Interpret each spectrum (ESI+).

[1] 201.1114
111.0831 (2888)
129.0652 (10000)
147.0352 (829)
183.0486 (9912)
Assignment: Best ion formula, uncertain: C10H17O4+. This scan alone may not settle the call. Much of the strong signal is not assigned to this ion. It comes off at 5.4 min.

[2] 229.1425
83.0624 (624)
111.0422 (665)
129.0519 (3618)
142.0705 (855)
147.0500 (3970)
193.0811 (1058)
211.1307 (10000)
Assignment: Ion formula C12H21O4+; adduct and structure open. This scan alone may not settle the call. It comes off at 5.5 min.

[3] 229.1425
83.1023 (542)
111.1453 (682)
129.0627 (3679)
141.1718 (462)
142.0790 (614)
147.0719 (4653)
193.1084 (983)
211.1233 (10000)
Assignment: Best ion formula, uncertain: C12H21O4+. This scan alone may not settle the call. Much of the strong signal is not assigned to this ion. It comes off at 5.9 min.

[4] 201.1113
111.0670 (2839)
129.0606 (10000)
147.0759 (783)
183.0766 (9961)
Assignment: Best ion formula, uncertain: C10H17O4+. This scan alone may not settle the call. Much of the strong signal is not assigned to this ion. It comes off at 6.2 min.

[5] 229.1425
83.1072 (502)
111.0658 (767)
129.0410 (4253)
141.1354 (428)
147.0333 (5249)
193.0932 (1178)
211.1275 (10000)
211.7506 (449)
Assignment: Best ion formula, uncertain: C12H21O4+. This scan alone may not settle the call. Much of the strong signal is not assigned to this ion. It comes off at 6.6 min.

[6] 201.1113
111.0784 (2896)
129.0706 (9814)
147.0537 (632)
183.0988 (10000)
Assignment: Best ion formula, uncertain: C10H17O4+. This scan alone may not settle the call. It comes off at 6.6 min.

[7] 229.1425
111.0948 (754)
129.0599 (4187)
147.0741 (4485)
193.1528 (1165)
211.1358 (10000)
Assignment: Best ion formula, uncertain: C12H21O4+. This scan alone may not settle the call. It comes off at 7.1 min.

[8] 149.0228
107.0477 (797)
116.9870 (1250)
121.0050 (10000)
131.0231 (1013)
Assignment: Best ion formula, uncertain: C8H5O3+. This scan alone may not settle the call. Much of the strong signal is not assigned to this ion. It comes off at 7.6 min.

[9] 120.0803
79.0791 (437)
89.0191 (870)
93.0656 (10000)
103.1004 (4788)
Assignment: Ion formula C8H10N+; adduct and structure open. This scan alone may not settle the call. Much of the strong signal is not assigned to this ion. It comes off at 7.9 min.

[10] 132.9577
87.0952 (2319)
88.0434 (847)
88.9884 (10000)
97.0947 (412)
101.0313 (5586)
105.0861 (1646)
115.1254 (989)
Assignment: Likely inorganic or metal-containing ion. This scan alone may not settle the call. (p = 0.74). It comes off at 8.4 min.

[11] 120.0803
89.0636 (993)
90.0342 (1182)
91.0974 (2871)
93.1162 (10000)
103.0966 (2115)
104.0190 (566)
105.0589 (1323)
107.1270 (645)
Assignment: Best ion formula, uncertain: C8H10N+. This scan alone may not settle the call. Much of the strong signal is not assigned to this ion. It comes off at 8.4 min.

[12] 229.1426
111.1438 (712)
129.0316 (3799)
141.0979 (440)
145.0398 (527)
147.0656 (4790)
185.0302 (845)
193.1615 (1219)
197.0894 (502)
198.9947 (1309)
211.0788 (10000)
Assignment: Ion formula C12H21O4+; adduct and structure open. This scan alone may not settle the call. Much of the strong signal is not assigned to this ion. It comes off at 8.6 min.

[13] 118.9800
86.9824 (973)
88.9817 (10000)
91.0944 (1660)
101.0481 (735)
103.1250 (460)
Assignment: Likely inorganic or metal-containing ion. This scan alone may not settle the call. (p = 0.78). It comes off at 8.6 min.

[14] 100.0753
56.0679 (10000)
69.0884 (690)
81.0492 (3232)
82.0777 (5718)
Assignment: Best ion formula, uncertain: C5H10NO+. Much of the strong signal is not assigned to this ion. It comes off at 8.7 min.

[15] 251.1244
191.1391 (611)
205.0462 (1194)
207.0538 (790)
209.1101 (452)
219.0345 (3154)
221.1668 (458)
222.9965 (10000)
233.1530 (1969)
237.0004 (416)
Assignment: Best ion formula, uncertain: C12H20NaO4+. This ion alone may not settle the call. Much of the strong signal is not assigned to this ion. It comes off at 8.7 min.

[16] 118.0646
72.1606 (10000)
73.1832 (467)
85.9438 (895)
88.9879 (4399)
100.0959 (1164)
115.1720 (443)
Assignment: Best ion formula, uncertain: C8H8N+. This scan alone may not settle the call. Much of the strong signal is not assigned to this ion. It comes off at 8.8 min.

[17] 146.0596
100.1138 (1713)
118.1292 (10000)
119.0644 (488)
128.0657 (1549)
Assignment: Best ion formula, uncertain: C9H8NO+. This scan alone may not settle the call. Much of the strong signal is not assigned to this ion. It comes off at 9.1 min.

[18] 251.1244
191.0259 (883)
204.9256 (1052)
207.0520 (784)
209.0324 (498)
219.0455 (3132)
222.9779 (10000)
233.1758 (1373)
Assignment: Ion formula C12H20NaO4+; adduct and structure open. This ion alone may not settle the call. Much of the strong signal is not assigned to this ion. It comes off at 9.2 min.

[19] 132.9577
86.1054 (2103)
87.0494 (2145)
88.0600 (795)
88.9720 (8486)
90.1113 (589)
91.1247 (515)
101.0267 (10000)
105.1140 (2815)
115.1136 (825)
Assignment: Likely inorganic or metal-containing ion. This scan alone may not settle the call. (p = 0.70). It comes off at 9.2 min.

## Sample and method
Species: Homo sapiens
Acquired on: LTQ Orbitrap Velos (Thermo Scientific)
Material: maternal plasma
Title: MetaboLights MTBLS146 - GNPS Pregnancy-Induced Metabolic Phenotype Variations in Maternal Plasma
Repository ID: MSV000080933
